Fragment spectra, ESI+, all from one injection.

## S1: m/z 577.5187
577.5172 100 C37H69O4+ (precursor)
293.2431 4
265.2519 7 C18H33O+
239.2356 7 C16H31O+
149.1301 3
147.1157 3 C11H15+
135.1174 5 C10H15+
125.0952 4 C8H13O+
121.1005 7 C9H13+
111.1143 5
109.1006 5 C8H13+
95.0849 11 C7H11+
83.0848 5 C6H11+
81.0698 7 C6H9+
71.0855 6 C5H11+
69.0693 8 C5H9+
67.0541 6 C5H7+
57.0702 20 C4H9+
Annotation?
Ion formula probably C37H69O4+. Likely class: Glycerolipids.

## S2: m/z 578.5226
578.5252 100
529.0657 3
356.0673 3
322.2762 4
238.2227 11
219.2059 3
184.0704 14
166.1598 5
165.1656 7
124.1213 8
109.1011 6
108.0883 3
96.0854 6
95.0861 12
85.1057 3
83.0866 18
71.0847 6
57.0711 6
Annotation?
Fragments with one fitting formula: 109.1011 C8H13+, 95.0861 C7H11+, 71.0847 C5H11+.

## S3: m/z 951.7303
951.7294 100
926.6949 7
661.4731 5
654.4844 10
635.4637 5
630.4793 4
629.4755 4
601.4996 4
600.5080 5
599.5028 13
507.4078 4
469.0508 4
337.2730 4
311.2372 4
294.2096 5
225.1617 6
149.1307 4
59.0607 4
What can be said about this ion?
Fragments with one fitting formula: 59.0607 C2H7N2+.

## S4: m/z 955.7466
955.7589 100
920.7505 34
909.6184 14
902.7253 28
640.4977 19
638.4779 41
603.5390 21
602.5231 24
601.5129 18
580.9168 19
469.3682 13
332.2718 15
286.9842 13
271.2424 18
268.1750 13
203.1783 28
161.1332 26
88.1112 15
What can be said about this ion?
Fragments with one fitting formula: 88.1112 C5H14N+.

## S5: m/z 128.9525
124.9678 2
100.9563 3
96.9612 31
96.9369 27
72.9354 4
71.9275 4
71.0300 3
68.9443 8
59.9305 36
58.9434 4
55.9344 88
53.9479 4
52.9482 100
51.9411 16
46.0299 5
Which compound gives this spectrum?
Likely inorganic or metal-containing ion.

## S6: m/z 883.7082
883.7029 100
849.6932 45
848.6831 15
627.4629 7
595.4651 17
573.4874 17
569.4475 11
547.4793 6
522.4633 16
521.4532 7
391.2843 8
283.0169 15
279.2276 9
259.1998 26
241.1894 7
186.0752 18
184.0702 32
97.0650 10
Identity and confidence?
Fragments with one fitting formula: 97.0650 C6H9O+.

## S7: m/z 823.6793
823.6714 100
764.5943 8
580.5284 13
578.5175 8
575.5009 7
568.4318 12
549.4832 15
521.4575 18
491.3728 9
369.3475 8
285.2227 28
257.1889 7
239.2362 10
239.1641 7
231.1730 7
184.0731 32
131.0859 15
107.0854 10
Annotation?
Fragments with one fitting formula: 131.0859 C10H11+, 107.0854 C8H11+.

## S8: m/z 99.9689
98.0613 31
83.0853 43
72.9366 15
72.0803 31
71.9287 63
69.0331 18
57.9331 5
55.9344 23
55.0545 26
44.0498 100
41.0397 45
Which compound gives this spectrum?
Unknown.

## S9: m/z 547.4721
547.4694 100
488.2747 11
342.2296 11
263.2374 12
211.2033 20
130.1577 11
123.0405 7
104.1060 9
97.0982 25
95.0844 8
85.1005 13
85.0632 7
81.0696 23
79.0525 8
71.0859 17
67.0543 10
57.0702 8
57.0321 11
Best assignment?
Fragments with one fitting formula: 104.1060 C5H14NO+, 85.1005 C6H13+, 81.0696 C6H9+, 71.0859 C5H11+, 67.0543 C5H7+, 57.0702 C4H9+.

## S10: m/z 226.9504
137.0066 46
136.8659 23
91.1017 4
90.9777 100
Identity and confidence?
Likely inorganic or metal-containing ion.

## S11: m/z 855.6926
855.6811 100
839.6561 3
824.5734 3
792.7054 3
788.5742 4
573.4261 7 C32H62O6P+
568.3059 3
561.4457 5
559.4346 4
545.4431 4
277.2177 5
206.0114 3
185.0703 5 C11H9N2O+
184.0719 64 C9H12O4+•
165.1270 6 C11H17O+
105.0687 7
88.1129 4 C5H14N+
57.0693 9 C4H9+
Identity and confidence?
Ion formula probably C49H96N2O7P+.

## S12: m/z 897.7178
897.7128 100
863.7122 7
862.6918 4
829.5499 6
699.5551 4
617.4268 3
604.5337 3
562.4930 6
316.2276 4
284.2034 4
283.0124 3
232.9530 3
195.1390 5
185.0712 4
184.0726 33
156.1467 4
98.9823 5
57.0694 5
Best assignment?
Fragments with one fitting formula: 57.0694 C4H9+.

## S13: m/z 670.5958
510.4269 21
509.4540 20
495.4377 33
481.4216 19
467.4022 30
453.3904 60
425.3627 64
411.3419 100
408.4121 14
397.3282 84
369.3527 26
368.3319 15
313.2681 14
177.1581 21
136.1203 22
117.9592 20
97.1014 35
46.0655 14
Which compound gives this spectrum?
The ion is C40H80NO6+.

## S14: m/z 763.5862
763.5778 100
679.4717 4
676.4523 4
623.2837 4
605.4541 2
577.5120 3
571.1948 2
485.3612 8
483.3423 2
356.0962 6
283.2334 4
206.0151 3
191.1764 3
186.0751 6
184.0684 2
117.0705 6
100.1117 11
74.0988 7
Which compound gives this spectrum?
Fragments with one fitting formula: 117.0705 C9H9+, 100.1117 C6H14N+.

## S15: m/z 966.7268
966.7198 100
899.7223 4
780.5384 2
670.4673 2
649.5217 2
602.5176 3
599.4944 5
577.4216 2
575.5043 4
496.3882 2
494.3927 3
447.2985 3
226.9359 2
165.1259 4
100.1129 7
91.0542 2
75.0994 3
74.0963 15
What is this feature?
Fragments with one fitting formula: 91.0542 C7H7+, 74.0963 C4H12N+.

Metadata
Organism: Homo sapiens
MS platform: 6545 Q-TOF LC/MS
Data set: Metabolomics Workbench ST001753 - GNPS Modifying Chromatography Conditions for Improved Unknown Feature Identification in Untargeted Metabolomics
Keywords: GNPS
Repository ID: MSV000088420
